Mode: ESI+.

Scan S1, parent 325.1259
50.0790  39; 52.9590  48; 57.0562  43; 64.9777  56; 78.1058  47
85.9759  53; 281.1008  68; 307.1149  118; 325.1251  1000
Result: Tentative composition C14H22NaO7+. A better scan would help confirm this. Retention 122 s.

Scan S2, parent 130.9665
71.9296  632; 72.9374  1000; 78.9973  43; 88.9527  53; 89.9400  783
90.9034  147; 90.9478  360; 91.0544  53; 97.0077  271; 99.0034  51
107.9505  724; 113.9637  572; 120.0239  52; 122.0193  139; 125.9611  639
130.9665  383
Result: Likely iron adduct ion: FeC2H5NO2+. Retention 129 s.

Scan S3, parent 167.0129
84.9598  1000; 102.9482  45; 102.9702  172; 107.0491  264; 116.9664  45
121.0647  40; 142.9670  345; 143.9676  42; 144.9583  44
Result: Likely inorganic or metal-containing ion. Retention 121 s.

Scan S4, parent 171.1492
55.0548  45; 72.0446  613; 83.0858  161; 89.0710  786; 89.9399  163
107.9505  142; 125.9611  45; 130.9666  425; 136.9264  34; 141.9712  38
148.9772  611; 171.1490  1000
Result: [M+H]+ of C9H18N2O; best candidate, uncertain: 3-Cyclohexyl-1,1-dimethylurea, CN(C)C(=O)NC1CCCCC1. Retention 113 s.
Chance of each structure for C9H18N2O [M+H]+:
3-Cyclohexyl-1,1-dimethylurea, CN(C)C(=O)NC1CCCCC1, p=0.59
something else, p=0.41
Fragment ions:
55.0548 = C4H7+ (C5H12N2O lost)
72.0446 = C3H6NO+ (C6H13N lost)
83.0858 = C6H11+ (C3H8N2O lost)
89.0710 = C3H9N2O+ (C6H10 lost)
171.1490 = C9H19N2O+ (precursor)

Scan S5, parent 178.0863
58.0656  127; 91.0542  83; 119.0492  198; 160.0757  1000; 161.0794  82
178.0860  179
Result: [M+H]+ of C10H11NO2, probably 5-Hydroxytryptophol, OCCc1c[nH]c2ccc(O)cc12. Retention 110 s.
Chance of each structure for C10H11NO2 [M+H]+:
5-Hydroxytryptophol, OCCc1c[nH]c2ccc(O)cc12, p=0.74
something else, p=0.26
Fragment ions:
58.0656 = C3H8N+ (C7H4O2 lost)
91.0542 = C7H7+ (C3H5NO2 lost)
119.0492 = C8H7O+ (C2H5NO lost)
160.0757 = C10H10NO+ (H2O lost)
178.0860 = C10H12NO2+ (precursor)

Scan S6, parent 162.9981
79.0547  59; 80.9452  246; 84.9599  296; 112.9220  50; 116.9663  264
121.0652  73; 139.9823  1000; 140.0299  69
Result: Likely inorganic or metal-containing ion. Retention 120 s.

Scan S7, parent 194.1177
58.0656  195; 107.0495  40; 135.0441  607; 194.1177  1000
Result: [M]+ of C11H16NO2; best candidate, uncertain: (4-carboxyphenyl)methyl-trimethylazanium, C[N+](C)(C)Cc1ccc(C(=O)O)cc1. Retention 128 s.
Chance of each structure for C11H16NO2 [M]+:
(4-carboxyphenyl)methyl-trimethylazanium, C[N+](C)(C)Cc1ccc(C(=O)O)cc1, p=0.58
(3-carboxyphenyl)methyl-trimethylazanium, C[N+](C)(C)Cc1cccc(C(=O)O)c1, p=0.06
something else, p=0.36
Fragment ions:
58.0656 = C3H8N+ (C8H8O2 lost)
107.0495 = C7H7O+ (C4H9NO lost)
135.0441 = C8H7O2+ (C3H9N lost)
194.1177 = C11H16NO2+ (precursor)

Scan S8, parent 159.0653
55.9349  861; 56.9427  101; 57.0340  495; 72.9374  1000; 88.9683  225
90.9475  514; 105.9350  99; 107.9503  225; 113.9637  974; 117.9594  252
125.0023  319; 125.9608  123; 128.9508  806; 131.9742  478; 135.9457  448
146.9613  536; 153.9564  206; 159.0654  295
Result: Tentative composition C7H11O4+. A better scan would help confirm this. Some main peaks are unassigned, so the spectrum may be mixed. Retention 114 s.

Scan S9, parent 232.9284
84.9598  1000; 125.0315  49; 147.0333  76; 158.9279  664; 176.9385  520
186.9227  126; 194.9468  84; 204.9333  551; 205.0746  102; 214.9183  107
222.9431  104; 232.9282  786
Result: Likely inorganic or metal-containing ion. Retention 106 s.

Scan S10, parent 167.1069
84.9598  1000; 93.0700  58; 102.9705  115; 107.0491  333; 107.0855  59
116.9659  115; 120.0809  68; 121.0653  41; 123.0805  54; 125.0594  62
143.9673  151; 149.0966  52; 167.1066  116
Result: Ion formula C10H15O2+; adduct and structure open. Some main peaks are unassigned, so the spectrum may be mixed. Retention 125 s.

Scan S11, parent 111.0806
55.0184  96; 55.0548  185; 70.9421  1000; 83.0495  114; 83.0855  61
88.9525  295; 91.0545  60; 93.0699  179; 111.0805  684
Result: Ion formula C7H11O+; adduct and structure open. Retention 127 s.

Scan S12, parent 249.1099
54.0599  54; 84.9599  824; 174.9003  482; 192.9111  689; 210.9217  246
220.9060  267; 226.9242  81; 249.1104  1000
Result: Likely inorganic or metal-containing ion. Retention 117 s.

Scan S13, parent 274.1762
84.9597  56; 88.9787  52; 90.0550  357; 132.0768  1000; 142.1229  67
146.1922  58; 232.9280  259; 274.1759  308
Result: Low-mass fragments fit 142.1229 C8H16NO+, 90.0550 C3H8NO2+. Formula candidates: C12H24N3O4+ (60% of fragment height). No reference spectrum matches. Retention 127 s.

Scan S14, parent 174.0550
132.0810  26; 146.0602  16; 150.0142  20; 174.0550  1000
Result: Ion formula C10H8NO2+; adduct and structure open. A better scan would help confirm this. Retention 116 s.

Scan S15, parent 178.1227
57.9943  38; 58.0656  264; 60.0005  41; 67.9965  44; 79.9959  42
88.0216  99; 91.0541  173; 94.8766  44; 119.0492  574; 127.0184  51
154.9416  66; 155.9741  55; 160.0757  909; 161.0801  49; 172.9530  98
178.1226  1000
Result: Ion formula C11H16NO+; adduct and structure open. A better scan would help confirm this. Retention 108 s.

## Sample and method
Organism: Mus musculus
MS platform: Q Exactive
Preparation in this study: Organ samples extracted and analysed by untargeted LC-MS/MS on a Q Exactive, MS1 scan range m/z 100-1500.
This injection: sex: female
Data set: ABX 3D Mouse Plates 22-28
Accession: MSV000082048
